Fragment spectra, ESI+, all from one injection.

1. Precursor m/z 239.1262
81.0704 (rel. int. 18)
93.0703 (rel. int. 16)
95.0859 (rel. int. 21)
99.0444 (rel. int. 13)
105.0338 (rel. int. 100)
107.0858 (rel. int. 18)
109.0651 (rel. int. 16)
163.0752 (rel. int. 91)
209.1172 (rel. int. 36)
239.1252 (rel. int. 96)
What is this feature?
Neutral losses: CH2O to 209.1172. Fragments with one fitting formula: 109.0651 C7H9O+, 107.0858 C8H11+, 99.0444 C5H7O2+, 95.0859 C7H11+, 93.0703 C7H9+, 81.0704 C6H9+. RT = 4.0 min

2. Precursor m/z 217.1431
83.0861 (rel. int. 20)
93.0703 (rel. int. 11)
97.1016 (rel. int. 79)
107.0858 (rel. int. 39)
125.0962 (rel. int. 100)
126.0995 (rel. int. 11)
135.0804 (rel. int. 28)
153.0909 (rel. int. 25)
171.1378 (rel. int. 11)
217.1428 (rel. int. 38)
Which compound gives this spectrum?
[M+H]+ of C11H20O4; best candidate, uncertain: azelaic acid monoethyl ester, CCOC(=O)CCCCCCCC(=O)O. RT = 4.0 min.
Peaks: m/z 83.0861 C6H11+; m/z 93.0703 C7H9+; m/z 97.1016 C7H13+; m/z 107.0858 C8H11+; m/z 125.0962 C8H13O+; m/z 135.0804 C9H11O+; m/z 153.0909 C9H13O2+; m/z 171.1378 C10H19O2+; m/z 217.1428 C11H21O4+ precursor
Chance of each structure for C11H20O4 [M+H]+: azelaic acid monoethyl ester, CCOC(=O)CCCCCCCC(=O)O (0.55); Undecanedioic acid, O=C(O)CCCCCCCCCC(=O)O (0.03); other (0.42)

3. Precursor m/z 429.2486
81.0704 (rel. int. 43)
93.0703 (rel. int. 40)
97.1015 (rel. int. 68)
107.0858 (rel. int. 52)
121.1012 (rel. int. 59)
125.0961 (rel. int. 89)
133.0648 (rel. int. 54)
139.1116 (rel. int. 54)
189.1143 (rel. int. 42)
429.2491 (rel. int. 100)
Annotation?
Composition C22H37O8+; not identified further. A better scan would help confirm this. RT = 4.2 min.
Peaks: m/z 81.0704 C6H9+; m/z 93.0703 C7H9+; m/z 97.1015 C7H13+; m/z 107.0858 C8H11+; m/z 121.1012 C9H13+; m/z 125.0961 C8H13O+; m/z 133.0648 C9H9O+; m/z 139.1116 C9H15O+; m/z 429.2491 C22H37O8+ precursor

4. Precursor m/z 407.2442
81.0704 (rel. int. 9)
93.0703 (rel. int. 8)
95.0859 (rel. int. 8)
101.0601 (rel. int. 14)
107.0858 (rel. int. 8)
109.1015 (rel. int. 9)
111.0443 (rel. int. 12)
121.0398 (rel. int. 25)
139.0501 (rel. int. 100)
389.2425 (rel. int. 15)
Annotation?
Formula candidates: C24H31N4O2+ 0.20. Fragments with one fitting formula: 139.0501 C6H7N2O2+, 111.0443 C6H7O2+, 109.1015 C8H13+, 107.0858 C8H11+, 101.0601 C5H9O2+, 95.0859 C7H11+, 93.0703 C7H9+, 81.0704 C6H9+. RT = 4.2 min

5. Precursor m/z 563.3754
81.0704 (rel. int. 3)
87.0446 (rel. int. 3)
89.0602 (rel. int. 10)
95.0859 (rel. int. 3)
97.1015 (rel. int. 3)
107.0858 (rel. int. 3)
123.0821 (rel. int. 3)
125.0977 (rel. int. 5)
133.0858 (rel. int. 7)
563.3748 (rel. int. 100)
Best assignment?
Composition C27H56NaO10+; not identified further. Another ion of the same compound would help confirm this. RT = 4.2 min

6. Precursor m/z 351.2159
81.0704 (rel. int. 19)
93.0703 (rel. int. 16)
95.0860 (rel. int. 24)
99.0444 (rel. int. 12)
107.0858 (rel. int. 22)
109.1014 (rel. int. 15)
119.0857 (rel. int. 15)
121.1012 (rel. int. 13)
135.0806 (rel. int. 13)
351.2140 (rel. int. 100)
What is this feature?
Ion formula probably C18H32NaO5+. RT = 4.1 min.
Peaks: m/z 81.0704 C6H9+; m/z 93.0703 C7H9+; m/z 95.0860 C7H11+; m/z 99.0444 C5H7O2+; m/z 107.0858 C8H11+; m/z 109.1014 C8H13+; m/z 119.0857 C9H11+; m/z 121.1012 C9H13+; m/z 135.0806 C9H11O+; m/z 351.2140 C18H32NaO5+ precursor

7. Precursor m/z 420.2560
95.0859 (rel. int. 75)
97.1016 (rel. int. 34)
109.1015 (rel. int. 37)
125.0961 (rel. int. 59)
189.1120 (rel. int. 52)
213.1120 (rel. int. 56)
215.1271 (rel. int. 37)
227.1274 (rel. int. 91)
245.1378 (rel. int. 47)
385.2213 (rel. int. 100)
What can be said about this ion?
Ion formula probably C20H38NO8+. RT = 4.1 min.
Peaks: m/z 95.0859 C7H11+; m/z 97.1016 C7H13+; m/z 109.1015 C8H13+; m/z 125.0961 C8H13O+; m/z 189.1120 C9H17O4+; m/z 213.1120 C11H17O4+; m/z 215.1271 C11H19O4+; m/z 227.1274 C12H19O4+; m/z 245.1378 C12H21O5+; m/z 385.2213 C20H33O7+

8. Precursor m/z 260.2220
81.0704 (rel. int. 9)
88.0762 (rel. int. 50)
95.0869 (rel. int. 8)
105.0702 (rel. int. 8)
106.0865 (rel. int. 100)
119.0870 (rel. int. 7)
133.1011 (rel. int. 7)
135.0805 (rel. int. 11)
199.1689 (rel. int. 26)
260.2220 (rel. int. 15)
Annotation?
Likely N,N-bis(2-hydroxyethyl)decanamide, CCCCCCCCCC(=O)N(CCO)CCO (C14H29NO3, [M+H]+). Class: Fatty Acyls. RT = 4.2 min.
Peaks: m/z 81.0704 C6H9+; m/z 88.0762 C4H10NO+; m/z 105.0702 C8H9+; m/z 106.0865 C4H12NO2+ (piece *N(CCO)CCO); m/z 133.1011 C10H13+; m/z 135.0805 C9H11O+; m/z 199.1689 C12H23O2+; m/z 260.2220 C14H30NO3+ precursor
Chance of each structure for C14H29NO3 [M+H]+: N,N-bis(2-hydroxyethyl)decanamide, CCCCCCCCCC(=O)N(CCO)CCO (0.72); other (0.28)

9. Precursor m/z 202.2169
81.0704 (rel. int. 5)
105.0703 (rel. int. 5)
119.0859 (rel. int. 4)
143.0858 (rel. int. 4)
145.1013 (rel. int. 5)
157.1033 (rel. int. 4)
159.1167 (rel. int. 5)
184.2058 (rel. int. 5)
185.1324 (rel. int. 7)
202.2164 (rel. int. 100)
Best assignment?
Neutral losses: H2O to 184.2058. RT = 4.1 min

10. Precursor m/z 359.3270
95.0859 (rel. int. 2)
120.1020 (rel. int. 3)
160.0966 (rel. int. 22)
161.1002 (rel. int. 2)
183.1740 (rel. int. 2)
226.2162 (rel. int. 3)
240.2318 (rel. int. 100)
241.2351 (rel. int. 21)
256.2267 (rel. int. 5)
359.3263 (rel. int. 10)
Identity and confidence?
[M]+ of C20H43N2O3; probably CCCCCCCCCCCC(=O)NCCC[N+](C)(C)CC(O)CO or a near isomer. RT = 4.2 min.
Peaks: m/z 160.0966 C7H14NO3+; m/z 240.2318 C15H30NO+; m/z 256.2267 C15H30NO2+; m/z 359.3263 C20H43N2O3+ precursor
Chance of each structure for C20H43N2O3 [M]+: CCCCCCCCCCCC(=O)NCCC[N+](C)(C)CC(O)CO (0.73); other (0.27)

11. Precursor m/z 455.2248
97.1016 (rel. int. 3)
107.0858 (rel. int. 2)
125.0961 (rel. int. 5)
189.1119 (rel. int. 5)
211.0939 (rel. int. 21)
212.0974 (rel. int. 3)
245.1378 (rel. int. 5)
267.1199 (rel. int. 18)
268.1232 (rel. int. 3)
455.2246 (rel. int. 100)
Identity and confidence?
Ion formula probably C21H36NaO9+. RT = 4.0 min.
Peaks: m/z 97.1016 C7H13+; m/z 107.0858 C8H11+; m/z 125.0961 C8H13O+; m/z 189.1119 C9H17O4+; m/z 211.0939 C9H16NaO4+; m/z 245.1378 C12H21O5+; m/z 267.1199 C12H20NaO5+; m/z 455.2246 C21H36NaO9+ precursor

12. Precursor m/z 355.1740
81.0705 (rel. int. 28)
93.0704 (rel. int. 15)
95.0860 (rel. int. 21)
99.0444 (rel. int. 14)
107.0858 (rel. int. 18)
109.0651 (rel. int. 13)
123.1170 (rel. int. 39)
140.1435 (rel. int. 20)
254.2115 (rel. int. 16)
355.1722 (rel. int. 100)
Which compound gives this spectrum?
Fragments with one fitting formula: 140.1435 C9H18N+, 123.1170 C9H15+, 109.0651 C7H9O+, 107.0858 C8H11+, 99.0444 C5H7O2+, 95.0860 C7H11+, 93.0704 C7H9+, 81.0705 C6H9+. RT = 3.9 min

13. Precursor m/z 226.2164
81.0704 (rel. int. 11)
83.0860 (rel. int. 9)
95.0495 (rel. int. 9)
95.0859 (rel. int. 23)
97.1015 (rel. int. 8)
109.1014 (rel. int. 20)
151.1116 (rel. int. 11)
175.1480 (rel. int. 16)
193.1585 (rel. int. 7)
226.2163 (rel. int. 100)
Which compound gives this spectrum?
Ion formula probably C14H28NO+. A better scan would help confirm this. RT = 4.2 min.
Peaks: m/z 81.0704 C6H9+; m/z 83.0860 C6H11+; m/z 95.0495 C6H7O+; m/z 95.0859 C7H11+; m/z 97.1015 C7H13+; m/z 109.1014 C8H13+; m/z 226.2163 C14H28NO+ precursor

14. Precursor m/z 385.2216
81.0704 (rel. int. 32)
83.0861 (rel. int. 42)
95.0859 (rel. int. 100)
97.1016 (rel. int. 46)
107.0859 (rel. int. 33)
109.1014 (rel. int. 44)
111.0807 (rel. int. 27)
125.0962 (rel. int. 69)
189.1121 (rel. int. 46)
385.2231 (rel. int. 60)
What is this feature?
Ion formula probably C20H33O7+. Another ion of the same compound would help confirm this. RT = 4.1 min.
Peaks: m/z 81.0704 C6H9+; m/z 83.0861 C6H11+; m/z 95.0859 C7H11+; m/z 97.1016 C7H13+; m/z 107.0859 C8H11+; m/z 109.1014 C8H13+; m/z 111.0807 C7H11O+; m/z 125.0962 C8H13O+; m/z 189.1121 C9H17O4+; m/z 385.2231 C20H33O7+ precursor

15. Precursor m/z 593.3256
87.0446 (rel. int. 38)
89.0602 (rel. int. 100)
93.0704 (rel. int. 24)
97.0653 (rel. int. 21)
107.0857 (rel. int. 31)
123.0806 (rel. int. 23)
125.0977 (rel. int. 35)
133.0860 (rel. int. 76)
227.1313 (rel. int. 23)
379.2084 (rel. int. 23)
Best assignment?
Fragments with one fitting formula: 107.0857 C8H11+, 97.0653 C6H9O+, 93.0704 C7H9+, 89.0602 C4H9O2+, 87.0446 C4H7O2+. RT = 4.2 min

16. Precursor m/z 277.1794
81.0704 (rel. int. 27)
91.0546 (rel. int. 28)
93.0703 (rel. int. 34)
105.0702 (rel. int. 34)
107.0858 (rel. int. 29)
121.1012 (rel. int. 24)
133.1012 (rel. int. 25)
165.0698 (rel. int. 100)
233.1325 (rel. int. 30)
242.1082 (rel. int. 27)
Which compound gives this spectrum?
Likely formula C17H24O3 ([M+H]+, ion C17H25O3+). RT = 4.1 min.
Peaks: m/z 81.0704 C6H9+; m/z 91.0546 C7H7+; m/z 93.0703 C7H9+; m/z 105.0702 C8H9+; m/z 107.0858 C8H11+; m/z 121.1012 C9H13+; m/z 133.1012 C10H13+

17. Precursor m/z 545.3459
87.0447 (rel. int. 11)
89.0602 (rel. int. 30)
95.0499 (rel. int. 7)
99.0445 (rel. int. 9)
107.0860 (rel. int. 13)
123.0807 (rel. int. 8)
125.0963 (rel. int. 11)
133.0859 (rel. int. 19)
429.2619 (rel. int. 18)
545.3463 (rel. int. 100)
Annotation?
Formula candidates: C32H49O7+ 0.72. Under C32H49O7+: fragment formulas: 429.2619 C26H37O5+, 125.0963 C8H13O+, 123.0807 C8H11O+, 107.0860 C8H11+, 99.0445 C5H7O2+, 95.0499 C6H7O+, 87.0447 C4H7O2+. RT = 4.1 min

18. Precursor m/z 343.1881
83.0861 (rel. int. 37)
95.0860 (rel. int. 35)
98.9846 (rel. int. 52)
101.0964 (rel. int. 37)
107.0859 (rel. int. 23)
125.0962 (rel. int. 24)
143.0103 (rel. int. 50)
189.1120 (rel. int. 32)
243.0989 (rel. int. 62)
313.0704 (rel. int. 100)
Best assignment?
Composition C19H28NaO4+; not identified further. Another ion of the same compound would help confirm this. RT = 4.1 min.
Peaks: m/z 83.0861 C6H11+; m/z 95.0860 C7H11+; m/z 101.0964 C6H13O+; m/z 107.0859 C8H11+; m/z 125.0962 C8H13O+; m/z 143.0103 C7H4NaO2+; m/z 189.1120 C9H17O4+; m/z 243.0989 C13H16NaO3+

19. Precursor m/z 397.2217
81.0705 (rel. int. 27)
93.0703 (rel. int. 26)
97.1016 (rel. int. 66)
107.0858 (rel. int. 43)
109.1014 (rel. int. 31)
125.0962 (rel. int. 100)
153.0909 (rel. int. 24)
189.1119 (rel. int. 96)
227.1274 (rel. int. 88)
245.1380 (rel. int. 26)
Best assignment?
Formula candidates: C21H33O7+ 0.83. Under C21H33O7+: main product ions: 245.1380 C12H21O5+, 227.1274 C12H19O4+, 189.1119 C9H17O4+, 153.0909 C9H13O2+, 125.0962 C8H13O+, 109.1014 C8H13+, 107.0858 C8H11+, 97.1016 C7H13+, 93.0703 C7H9+, 81.0705 C6H9+. RT = 4.1 min

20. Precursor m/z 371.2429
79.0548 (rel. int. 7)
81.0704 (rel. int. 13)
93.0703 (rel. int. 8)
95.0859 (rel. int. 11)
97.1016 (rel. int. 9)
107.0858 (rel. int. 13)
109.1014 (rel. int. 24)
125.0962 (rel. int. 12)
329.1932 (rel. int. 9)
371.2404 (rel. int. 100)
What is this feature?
Fragments with one fitting formula: 109.1014 C8H13+, 107.0858 C8H11+, 97.1016 C7H13+, 95.0859 C7H11+, 93.0703 C7H9+, 81.0704 C6H9+, 79.0548 C6H7+. RT = 4.2 min

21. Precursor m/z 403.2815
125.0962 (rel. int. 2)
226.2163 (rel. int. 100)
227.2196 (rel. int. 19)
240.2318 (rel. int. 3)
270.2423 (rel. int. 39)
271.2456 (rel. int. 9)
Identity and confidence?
Ion formula probably C20H39N2O6+. Class: Carboxylic acids and derivatives. RT = 4.2 min.
Peaks: m/z 226.2163 C14H28NO+; m/z 270.2423 C16H32NO2+
Chance of each structure for C20H38N2O6 [M+H]+: CCCCCCCCCCCC(=O)N(CCO)CCN(CC(=O)O)CC(=O)O (0.28); CCCCCCCCCCCC(=O)NCCN(CCOCC(=O)O)CC(=O)O (0.10); other (0.62)

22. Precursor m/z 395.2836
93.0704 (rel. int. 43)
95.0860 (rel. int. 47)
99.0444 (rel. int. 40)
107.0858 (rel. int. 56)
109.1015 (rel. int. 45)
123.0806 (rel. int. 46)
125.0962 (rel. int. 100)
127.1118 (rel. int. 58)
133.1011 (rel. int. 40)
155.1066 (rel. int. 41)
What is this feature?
Formula candidates: C20H43O5S+ 0.18. Fragments with one fitting formula: 133.1011 C10H13+, 109.1015 C8H13+, 107.0858 C8H11+, 99.0444 C5H7O2+, 95.0860 C7H11+, 93.0704 C7H9+. RT = 4.1 min

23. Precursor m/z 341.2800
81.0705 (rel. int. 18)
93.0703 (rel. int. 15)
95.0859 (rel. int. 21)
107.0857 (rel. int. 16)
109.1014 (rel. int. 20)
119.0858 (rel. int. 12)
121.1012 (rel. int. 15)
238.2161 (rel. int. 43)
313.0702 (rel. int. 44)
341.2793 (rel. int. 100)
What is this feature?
Ion formula probably C19H37N2O3+. Another ion of the same compound would help confirm this. RT = 4.2 min.
Peaks: m/z 81.0705 C6H9+; m/z 93.0703 C7H9+; m/z 95.0859 C7H11+; m/z 107.0857 C8H11+; m/z 109.1014 C8H13+; m/z 119.0858 C9H11+; m/z 121.1012 C9H13+; m/z 238.2161 C15H28NO+; m/z 341.2793 C19H37N2O3+ precursor

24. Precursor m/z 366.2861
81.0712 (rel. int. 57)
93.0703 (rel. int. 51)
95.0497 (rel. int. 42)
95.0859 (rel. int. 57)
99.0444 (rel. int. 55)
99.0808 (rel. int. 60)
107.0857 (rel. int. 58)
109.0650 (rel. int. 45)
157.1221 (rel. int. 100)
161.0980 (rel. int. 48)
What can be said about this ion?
Likely formula C18H36O6 ([M+NH4]+, ion C18H40NO6+). A better scan would help confirm this. RT = 4.2 min.
Peaks: m/z 93.0703 C7H9+; m/z 95.0497 C6H7O+; m/z 95.0859 C7H11+; m/z 99.0444 C5H7O2+; m/z 99.0808 C6H11O+; m/z 107.0857 C8H11+; m/z 109.0650 C7H9O+; m/z 157.1221 C9H17O2+
Chance of each structure for C18H36O6 [M+NH4]+: C=CCOCC(C)OCC(C)OCC(C)OCC(C)OCC(C)O (0.14); CC1COC(C)COC(C)COC(C)COC(C)COC(C)CO1 (0.09); 1,5,9,13,17,21-hexaoxacyclotetracosane, C1COCCCOCCCOCCCOCCCOCCCOC1 (0.06); C=CCOC(C)COC(C)COC(C)COC(C)COC(C)CO (0.03); other (0.68)

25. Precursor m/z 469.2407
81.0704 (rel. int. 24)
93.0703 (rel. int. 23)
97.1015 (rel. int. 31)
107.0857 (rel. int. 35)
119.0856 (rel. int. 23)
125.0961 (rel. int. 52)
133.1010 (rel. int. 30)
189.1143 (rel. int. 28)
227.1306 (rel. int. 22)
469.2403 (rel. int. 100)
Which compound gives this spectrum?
Likely formula C22H38O9 ([M+Na]+, ion C22H38NaO9+). A better scan would help confirm this. RT = 4.2 min.
Peaks: m/z 81.0704 C6H9+; m/z 93.0703 C7H9+; m/z 97.1015 C7H13+; m/z 107.0857 C8H11+; m/z 119.0856 C9H11+; m/z 125.0961 C8H13O+; m/z 133.1010 C10H13+; m/z 469.2403 C22H38NaO9+ precursor

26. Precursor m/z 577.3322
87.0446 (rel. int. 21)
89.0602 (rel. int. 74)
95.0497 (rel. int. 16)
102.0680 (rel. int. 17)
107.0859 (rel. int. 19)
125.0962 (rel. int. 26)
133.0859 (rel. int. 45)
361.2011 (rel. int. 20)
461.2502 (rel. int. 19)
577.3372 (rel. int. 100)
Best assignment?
Formula candidates: C27H49N2O11+ 0.13. Fragments with one fitting formula: 107.0859 C8H11+, 95.0497 C6H7O+, 89.0602 C4H9O2+, 87.0446 C4H7O2+. RT = 4.1 min

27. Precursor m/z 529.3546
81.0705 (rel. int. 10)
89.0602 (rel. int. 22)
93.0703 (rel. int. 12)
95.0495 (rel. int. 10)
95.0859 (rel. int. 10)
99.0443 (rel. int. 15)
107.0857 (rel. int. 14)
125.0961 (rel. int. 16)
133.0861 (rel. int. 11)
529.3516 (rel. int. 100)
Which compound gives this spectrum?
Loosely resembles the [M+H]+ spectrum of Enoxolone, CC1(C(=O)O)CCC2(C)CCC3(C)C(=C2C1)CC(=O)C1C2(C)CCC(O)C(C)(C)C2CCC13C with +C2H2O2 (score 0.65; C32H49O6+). Fragments with one fitting formula: 133.0861 C6H13O3+, 107.0857 C8H11+, 99.0443 C5H7O2+, 95.0859 C7H11+, 95.0495 C6H7O+, 93.0703 C7H9+, 89.0602 C4H9O2+, 81.0705 C6H9+. RT = 4.2 min

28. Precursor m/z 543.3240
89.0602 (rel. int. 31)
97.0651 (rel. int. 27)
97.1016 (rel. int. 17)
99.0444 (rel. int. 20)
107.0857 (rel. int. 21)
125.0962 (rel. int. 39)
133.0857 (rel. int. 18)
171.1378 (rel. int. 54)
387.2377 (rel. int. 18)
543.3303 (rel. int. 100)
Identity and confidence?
Fragments with one fitting formula: 107.0857 C8H11+, 99.0444 C5H7O2+, 97.1016 C7H13+, 97.0651 C6H9O+, 89.0602 C4H9O2+. RT = 4.2 min

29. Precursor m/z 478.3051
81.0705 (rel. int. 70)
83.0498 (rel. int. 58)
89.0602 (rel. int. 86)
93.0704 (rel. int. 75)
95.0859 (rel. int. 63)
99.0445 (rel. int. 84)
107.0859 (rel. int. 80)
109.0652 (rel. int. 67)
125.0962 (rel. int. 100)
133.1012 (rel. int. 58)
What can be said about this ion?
Fragments with one fitting formula: 133.1012 C10H13+, 109.0652 C7H9O+, 107.0859 C8H11+, 99.0445 C5H7O2+, 95.0859 C7H11+, 93.0704 C7H9+, 89.0602 C4H9O2+, 83.0498 C5H7O+, 81.0705 C6H9+. RT = 4.0 min

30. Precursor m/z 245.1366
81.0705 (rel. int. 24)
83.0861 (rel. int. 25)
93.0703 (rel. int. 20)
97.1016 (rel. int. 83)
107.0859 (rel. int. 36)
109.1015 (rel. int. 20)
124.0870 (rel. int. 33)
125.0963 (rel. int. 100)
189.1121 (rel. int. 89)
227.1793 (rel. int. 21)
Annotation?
Fragments with one fitting formula: 125.0963 C8H13O+, 124.0870 C6H10N3+, 109.1015 C8H13+, 107.0859 C8H11+, 93.0703 C7H9+, 83.0861 C6H11+, 81.0705 C6H9+. RT = 3.9 min

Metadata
Listed for the study as a whole: Homo sapiens, environmental samples
Mass spectrometer: Orbitrap (Q-Exactive)
Preparation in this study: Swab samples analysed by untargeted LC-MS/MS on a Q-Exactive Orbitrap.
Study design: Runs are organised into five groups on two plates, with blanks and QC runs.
Sample metadata: material: swab
Accession: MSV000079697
